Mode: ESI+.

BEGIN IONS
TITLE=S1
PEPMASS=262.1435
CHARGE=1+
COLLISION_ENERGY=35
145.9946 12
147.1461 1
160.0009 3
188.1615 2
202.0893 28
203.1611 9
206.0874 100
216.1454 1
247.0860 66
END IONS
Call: Ion formula probably C15H20NO3+. This scan alone may not settle the call. Much of the strong signal is not assigned to this ion. RT = 4445 s

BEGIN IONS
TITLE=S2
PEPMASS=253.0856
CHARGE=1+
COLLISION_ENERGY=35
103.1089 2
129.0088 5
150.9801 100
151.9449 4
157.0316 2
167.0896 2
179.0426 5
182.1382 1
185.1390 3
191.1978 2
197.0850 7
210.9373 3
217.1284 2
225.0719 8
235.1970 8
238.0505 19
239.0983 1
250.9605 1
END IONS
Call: Ion formula probably C16H13O3+. This scan alone may not settle the call. Much of the strong signal is not assigned to this ion. RT = 4470 s

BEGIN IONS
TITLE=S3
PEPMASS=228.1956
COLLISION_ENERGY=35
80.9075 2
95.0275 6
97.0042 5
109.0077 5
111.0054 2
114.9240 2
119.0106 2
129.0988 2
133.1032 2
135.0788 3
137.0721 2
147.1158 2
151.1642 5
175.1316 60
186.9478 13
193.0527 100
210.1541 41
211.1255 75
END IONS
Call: Ion formula probably C13H26NO2+. Much of the strong signal is not assigned to this ion. RT = 4310 s

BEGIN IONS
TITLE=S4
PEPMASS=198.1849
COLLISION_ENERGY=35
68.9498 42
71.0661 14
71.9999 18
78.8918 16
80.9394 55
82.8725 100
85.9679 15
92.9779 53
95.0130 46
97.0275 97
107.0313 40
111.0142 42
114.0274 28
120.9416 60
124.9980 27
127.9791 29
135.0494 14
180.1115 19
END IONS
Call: Ion formula probably C12H24NO+. Much of the strong signal is not assigned to this ion. RT = 4638 s

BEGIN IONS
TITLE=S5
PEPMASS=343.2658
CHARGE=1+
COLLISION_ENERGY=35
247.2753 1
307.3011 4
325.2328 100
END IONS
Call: Ion formula probably C20H39O2S+. This scan alone may not settle the call. Much of the strong signal is not assigned to this ion. RT = 4489 s

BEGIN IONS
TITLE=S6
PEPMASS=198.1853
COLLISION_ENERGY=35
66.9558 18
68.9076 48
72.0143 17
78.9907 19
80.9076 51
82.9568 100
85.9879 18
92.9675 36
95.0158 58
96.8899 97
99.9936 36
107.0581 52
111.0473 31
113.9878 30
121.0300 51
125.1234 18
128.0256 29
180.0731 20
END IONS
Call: Ion formula probably C12H24NO+. Much of the strong signal is not assigned to this ion. RT = 4667 s

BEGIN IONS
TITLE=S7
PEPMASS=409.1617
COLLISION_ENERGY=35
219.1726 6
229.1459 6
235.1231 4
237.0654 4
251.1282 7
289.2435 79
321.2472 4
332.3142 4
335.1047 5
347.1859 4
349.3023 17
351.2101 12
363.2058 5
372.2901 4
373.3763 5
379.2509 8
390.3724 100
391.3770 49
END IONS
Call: Ion formula probably C22H26NaO6+. Much of the strong signal is not assigned to this ion. The spectrum may be mixed. RT = 4381 s

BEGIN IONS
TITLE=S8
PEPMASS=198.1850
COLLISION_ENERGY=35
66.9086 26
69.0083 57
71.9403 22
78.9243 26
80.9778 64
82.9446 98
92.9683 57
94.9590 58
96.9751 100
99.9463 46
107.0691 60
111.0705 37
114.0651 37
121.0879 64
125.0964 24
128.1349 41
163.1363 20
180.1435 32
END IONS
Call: No confident match or formula. RT = 4485 s

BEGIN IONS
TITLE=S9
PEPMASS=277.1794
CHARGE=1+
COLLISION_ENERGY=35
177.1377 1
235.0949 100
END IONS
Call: Ion formula probably C17H25O3+. This scan alone may not settle the call. Much of the strong signal is not assigned to this ion. RT = 4440 s

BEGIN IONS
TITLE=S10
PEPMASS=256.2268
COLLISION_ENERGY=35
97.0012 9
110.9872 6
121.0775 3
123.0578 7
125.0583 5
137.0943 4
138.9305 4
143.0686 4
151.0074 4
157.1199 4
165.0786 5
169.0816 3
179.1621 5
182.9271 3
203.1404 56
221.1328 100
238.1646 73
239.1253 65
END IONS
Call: Ion formula probably C15H30NO2+. Much of the strong signal is not assigned to this ion. RT = 4833 s

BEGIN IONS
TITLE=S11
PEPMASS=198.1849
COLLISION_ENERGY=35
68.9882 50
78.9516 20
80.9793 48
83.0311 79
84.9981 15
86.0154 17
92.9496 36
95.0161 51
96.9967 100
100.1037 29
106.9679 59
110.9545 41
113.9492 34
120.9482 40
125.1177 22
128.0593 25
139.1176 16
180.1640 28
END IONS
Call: Ion formula probably C12H24NO+. Much of the strong signal is not assigned to this ion. The spectrum may be mixed. RT = 4533 s

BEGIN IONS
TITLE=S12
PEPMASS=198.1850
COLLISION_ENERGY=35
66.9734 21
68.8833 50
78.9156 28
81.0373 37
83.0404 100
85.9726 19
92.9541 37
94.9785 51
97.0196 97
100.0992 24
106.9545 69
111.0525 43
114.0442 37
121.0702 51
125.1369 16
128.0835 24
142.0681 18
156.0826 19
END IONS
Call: Ion formula probably C12H24NO+. Much of the strong signal is not assigned to this ion. RT = 4585 s

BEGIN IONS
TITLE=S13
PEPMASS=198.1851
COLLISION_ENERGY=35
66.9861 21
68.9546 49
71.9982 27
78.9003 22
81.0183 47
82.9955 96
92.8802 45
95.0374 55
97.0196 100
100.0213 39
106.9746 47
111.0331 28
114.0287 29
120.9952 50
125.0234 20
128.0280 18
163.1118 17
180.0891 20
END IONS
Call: Ion formula probably C12H24NO+. Much of the strong signal is not assigned to this ion. RT = 4614 s

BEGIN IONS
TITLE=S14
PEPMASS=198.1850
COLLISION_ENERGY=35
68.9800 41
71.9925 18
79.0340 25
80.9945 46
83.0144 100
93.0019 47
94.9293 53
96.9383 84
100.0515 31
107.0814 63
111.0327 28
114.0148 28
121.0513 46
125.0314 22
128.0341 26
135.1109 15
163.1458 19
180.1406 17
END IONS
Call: Ion formula probably C12H24NO+. Much of the strong signal is not assigned to this ion. RT = 4559 s

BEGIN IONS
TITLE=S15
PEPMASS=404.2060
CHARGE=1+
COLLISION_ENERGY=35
267.1417 1
281.0782 1
368.9525 3
386.3350 17
387.1793 100 C22H27O6+ (loss of NH3)
END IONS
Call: Ion formula probably C22H30NO6+. (p = 0.54). RT = 4372 s.
Possible structures for C22H26O6 [M+NH4]+ (probability): Schisanhenol B, COc1cc2c(c(O)c1OC)-c1c(cc3c(c1OC)OCO3)CC(C)C(C)C2 (0.14); something else (0.86)

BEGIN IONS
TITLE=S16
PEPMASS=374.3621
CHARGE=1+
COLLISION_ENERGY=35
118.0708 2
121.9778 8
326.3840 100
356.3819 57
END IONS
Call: Ion formula probably C22H48NO3+. This scan alone may not settle the call. Much of the strong signal is not assigned to this ion. RT = 4733 s

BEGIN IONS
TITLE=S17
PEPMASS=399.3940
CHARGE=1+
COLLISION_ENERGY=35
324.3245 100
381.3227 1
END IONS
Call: Ion formula probably C24H51N2O2+. This scan alone may not settle the call. RT = 4633 s

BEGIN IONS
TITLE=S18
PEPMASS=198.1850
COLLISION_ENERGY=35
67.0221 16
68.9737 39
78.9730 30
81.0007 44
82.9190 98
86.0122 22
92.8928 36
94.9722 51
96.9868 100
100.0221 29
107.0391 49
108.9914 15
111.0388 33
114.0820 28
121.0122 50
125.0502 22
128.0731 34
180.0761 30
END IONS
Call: Ion formula probably C12H24NO+. Much of the strong signal is not assigned to this ion. RT = 4432 s

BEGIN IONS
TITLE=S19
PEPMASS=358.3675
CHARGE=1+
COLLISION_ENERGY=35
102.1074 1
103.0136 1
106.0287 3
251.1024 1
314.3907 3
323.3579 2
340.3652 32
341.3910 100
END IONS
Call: Ion formula probably C22H48NO2+. Much of the strong signal is not assigned to this ion. RT = 4703 s

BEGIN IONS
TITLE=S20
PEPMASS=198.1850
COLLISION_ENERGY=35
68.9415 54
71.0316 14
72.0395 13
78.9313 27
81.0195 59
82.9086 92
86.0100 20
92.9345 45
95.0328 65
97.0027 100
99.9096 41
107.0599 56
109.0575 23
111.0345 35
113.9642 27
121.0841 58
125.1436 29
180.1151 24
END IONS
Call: Ion formula probably C12H24NO+. Much of the strong signal is not assigned to this ion. RT = 4457 s

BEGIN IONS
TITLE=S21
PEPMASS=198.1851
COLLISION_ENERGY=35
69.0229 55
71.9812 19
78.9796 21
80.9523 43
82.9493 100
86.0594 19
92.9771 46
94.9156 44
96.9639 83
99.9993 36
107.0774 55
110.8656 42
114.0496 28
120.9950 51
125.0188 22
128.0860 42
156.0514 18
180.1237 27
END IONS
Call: No annotation. RT = 4691 s

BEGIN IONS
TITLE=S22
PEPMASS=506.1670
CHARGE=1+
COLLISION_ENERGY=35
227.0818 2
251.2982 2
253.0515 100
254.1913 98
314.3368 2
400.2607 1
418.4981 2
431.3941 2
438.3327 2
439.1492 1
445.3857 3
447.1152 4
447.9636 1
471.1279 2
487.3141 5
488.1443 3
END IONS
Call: Candidate ion formulas, none certain: C24H28NO11+, score 0.15. RT = 4404 s

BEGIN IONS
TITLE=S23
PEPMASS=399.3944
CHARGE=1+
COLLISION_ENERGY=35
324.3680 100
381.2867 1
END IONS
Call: Ion formula probably C24H51N2O2+. RT = 4631 s

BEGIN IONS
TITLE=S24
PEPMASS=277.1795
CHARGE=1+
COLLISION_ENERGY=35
177.2308 1
235.1694 100 C15H23O2+ (loss of C2H2O)
END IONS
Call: Ion formula probably C17H25O3+. (p = 0.90). RT = 4442 s

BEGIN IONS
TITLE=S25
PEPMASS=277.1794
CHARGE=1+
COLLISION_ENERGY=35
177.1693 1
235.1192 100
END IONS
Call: Ion formula probably C17H25O3+. This scan alone may not settle the call. Much of the strong signal is not assigned to this ion. RT = 4438 s

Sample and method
Instrument: LTQ-FT (Thermo Fisher Scientific)
Sample metadata: blank injection
Project: LC-MS analysis of parsley
